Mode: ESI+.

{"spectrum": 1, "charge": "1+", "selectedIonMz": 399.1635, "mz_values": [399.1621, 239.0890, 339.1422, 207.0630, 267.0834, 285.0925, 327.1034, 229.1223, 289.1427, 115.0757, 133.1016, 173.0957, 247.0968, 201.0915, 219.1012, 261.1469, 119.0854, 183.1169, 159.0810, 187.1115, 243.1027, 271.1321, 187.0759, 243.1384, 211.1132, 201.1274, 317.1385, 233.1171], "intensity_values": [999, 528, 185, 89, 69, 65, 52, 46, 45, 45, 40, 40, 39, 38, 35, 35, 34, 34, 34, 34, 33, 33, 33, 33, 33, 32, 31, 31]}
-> Losses from the precursor: C2H4O2 to 339.1422. Small ions: 133.1016 C10H13+, 119.0854 C9H11+, 115.0757 C6H11O2+. Formula candidates: C17H28NaO9+ (score 0.11, explains 86%). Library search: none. Eluted at 500 s.

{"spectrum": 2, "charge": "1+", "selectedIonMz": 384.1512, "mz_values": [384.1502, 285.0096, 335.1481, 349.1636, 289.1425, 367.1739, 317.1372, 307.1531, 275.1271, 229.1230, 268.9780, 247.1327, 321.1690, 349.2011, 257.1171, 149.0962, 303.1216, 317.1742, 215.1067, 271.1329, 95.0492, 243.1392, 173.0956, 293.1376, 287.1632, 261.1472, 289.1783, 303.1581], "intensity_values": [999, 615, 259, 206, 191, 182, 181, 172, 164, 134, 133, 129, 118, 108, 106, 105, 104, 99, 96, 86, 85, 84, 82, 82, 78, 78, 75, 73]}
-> Reads as siloxane background ion. This scan alone may not settle the call. Eluted at 496 s.

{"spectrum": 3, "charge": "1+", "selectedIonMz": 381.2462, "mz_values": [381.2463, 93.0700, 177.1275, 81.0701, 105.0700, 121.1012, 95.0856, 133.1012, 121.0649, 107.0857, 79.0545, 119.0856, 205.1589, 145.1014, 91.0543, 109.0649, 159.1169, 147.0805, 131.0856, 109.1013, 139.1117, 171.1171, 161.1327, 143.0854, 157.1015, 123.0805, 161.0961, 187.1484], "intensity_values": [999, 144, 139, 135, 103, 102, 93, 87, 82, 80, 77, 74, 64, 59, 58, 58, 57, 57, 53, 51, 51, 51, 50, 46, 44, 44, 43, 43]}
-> Formula candidates: C22H37O3S+ (score 0.54, explains 100%). If C22H37O3S+: assigned ions: 205.1589 C14H21O+, 187.1484 C14H19+, 177.1275 C12H17O+, 171.1171 C13H15+, 161.1327 C12H17+, 161.0961 C11H13O+, 159.1169 C12H15+, 157.1015 C12H13+, 147.0805 C10H11O+, 145.1014 C11H13+, 143.0854 C11H11+, 139.1117 C9H15O+, 133.1012 C10H13+, 131.0856 C10H11+, 123.0805 C8H11O+, 121.1012 C9H13+, 121.0649 C8H9O+, 119.0856 C9H11+, 109.1013 C8H13+, 109.0649 C7H9O+, 107.0857 C8H11+, 105.0700 C8H9+, 95.0856 C7H11+, 93.0700 C7H9+, 91.0543 C7H7+, 81.0701 C6H9+, 79.0545 C6H7+. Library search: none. Eluted at 491 s.

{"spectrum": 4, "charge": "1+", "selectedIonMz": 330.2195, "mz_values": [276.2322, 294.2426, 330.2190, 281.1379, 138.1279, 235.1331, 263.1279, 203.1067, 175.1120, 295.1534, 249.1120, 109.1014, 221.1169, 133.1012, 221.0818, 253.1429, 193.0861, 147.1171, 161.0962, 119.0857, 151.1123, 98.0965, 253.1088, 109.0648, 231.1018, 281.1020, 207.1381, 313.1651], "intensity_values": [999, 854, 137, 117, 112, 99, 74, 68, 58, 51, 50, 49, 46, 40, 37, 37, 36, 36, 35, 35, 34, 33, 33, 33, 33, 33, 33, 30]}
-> Losses from the precursor: HCl to 294.2426. Small ions: 138.1279 C9H16N+. No formula scored well. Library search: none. Eluted at 493 s.

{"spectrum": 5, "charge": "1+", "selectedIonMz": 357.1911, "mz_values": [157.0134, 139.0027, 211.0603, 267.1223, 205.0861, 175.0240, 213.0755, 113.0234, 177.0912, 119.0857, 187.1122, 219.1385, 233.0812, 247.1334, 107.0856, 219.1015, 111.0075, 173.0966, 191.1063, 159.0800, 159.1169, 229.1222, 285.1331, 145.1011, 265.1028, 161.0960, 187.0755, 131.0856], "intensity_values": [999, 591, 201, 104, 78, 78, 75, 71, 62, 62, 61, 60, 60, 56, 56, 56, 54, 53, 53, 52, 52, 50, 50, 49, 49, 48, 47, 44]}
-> Ion C18H29O7+, likely [M+H]+ of C18H28O7; structure open. Eluted at 502 s.
Fragment ions: 107.0856: C8H11+ | 111.0075: C5H3O3+ | 113.0234: C5H5O3+ | 119.0857: C9H11+ | 131.0856: C10H11+ | 145.1011: C11H13+ | 157.0134: C6H5O5+ | 159.0800: C11H11O+ | 159.1169: C12H15+ | 161.0960: C11H13O+ | 173.0966: C12H13O+ | 175.0240: C6H7O6+ | 177.0912: C11H13O2+ | 187.0755: C12H11O2+ | 187.1122: C13H15O+ | 191.1063: C12H15O2+ | 211.0603: C10H11O5+ | 213.0755: C10H13O5+ | 219.1385: C14H19O2+ | 229.1222: C15H17O2+ | 247.1334: C15H19O3+ | 267.1223: C14H19O5+ loss of C4H10O2 | 285.1331: C14H21O6+ loss of C4H8O

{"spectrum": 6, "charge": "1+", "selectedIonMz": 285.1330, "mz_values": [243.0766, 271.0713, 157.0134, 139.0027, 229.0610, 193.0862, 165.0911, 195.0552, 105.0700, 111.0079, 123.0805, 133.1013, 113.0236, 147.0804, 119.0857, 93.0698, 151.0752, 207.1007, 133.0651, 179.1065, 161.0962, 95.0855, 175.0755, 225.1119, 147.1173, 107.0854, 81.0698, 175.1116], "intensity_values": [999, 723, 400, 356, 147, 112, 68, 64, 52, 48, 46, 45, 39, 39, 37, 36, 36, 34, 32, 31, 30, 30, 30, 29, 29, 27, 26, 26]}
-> Tentative composition C14H21O6+. This scan alone may not settle the call. Eluted at 496 s.

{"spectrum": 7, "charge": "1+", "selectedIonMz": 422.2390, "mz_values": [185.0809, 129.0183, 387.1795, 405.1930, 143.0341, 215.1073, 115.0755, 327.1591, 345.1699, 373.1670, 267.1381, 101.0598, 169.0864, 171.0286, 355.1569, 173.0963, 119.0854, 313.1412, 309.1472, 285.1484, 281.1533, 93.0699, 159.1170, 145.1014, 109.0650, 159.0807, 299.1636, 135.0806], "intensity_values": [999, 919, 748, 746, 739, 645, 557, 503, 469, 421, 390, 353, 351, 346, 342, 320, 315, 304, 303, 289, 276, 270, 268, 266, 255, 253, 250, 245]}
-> Tentative composition C19H36NO9+. Eluted at 494 s.
Fragment ions: 93.0699: C7H9+ | 101.0598: C5H9O2+ | 109.0650: C7H9O+ | 115.0755: C6H11O2+ | 119.0854: C9H11+ | 129.0183: C5H5O4+ | 135.0806: C9H11O+ | 143.0341: C6H7O4+ | 145.1014: C11H13+ | 159.0807: C11H11O+ | 159.1170: C12H15+ | 169.0864: C9H13O3+ | 171.0286: C7H7O5+ | 173.0963: C12H13O+ | 185.0809: C9H13O4+ | 215.1073: C14H15O2+

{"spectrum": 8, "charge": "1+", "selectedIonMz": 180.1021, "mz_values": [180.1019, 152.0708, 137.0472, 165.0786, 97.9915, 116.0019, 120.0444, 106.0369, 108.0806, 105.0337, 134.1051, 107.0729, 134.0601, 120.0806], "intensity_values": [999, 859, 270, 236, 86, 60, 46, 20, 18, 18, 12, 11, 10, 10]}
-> [M+H]+ of C10H13NO2; best candidate, uncertain: ethyl 4-(methylamino)benzoate, CCOC(=O)c1ccc(NC)cc1. Eluted at 488 s.
Chance of each structure for C10H13NO2 [M+H]+: ethyl 4-(methylamino)benzoate, CCOC(=O)c1ccc(NC)cc1, p=54% | not listed, p=46%
Fragment ions: 120.0444: C7H6NO+ loss of C3H8O | 137.0472: C7H7NO2+• | 152.0708: C8H10NO2+ loss of C2H4 | 165.0786: C9H11NO2+• | 180.1019: C10H14NO2+ (precursor)

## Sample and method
Species named by the depositors: Coral reef
Study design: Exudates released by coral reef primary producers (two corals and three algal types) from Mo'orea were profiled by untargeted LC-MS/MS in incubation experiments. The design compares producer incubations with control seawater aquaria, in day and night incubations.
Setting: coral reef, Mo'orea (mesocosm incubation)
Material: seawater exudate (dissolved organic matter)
Project: IIN - Coral Reef Metabolites Moorea
